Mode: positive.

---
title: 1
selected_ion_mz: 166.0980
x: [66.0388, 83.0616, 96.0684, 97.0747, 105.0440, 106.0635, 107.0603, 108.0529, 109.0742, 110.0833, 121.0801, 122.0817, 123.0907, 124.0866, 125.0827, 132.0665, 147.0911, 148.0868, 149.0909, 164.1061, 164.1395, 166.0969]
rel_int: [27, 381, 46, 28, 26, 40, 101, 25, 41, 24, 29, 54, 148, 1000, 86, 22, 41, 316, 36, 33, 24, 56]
ion: [null, "C4H7N2+", null, null, null, null, "C6H7N2+", null, null, null, null, null, "C7H11N2+", "C6H10N3+", null, null, null, "C8H10N3+", null, null, null, "C8H12N3O+ precursor"]
C8H12N3O+; most likely C8H11N3O as [M+H]+. No structure assigned. Retention 731 s.

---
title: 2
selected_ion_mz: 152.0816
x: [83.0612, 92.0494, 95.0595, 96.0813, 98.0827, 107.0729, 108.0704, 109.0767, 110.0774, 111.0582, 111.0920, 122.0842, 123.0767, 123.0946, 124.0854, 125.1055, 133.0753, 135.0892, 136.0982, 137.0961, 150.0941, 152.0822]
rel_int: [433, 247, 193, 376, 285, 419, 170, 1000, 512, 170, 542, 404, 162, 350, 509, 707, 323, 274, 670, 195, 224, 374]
Best ion formula, uncertain: C7H10N3O+. This scan alone may not settle the call. Retention 729 s.

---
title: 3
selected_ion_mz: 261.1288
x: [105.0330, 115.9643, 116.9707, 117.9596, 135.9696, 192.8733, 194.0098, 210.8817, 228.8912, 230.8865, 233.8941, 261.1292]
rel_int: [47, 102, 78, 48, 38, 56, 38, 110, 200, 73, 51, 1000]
Reads as inorganic or metal-containing ion. This scan alone may not settle the call. Retention 723 s.

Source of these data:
Organism or sample type: Homo sapiens
Mass spectrometer: maXis
Preparation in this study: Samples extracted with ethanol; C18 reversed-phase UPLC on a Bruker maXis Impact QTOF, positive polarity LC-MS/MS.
Material: oral cavity swab
Clinical group: healthy late preterm infant
Method: C18 RP-UPLC maXis Impact positive mode
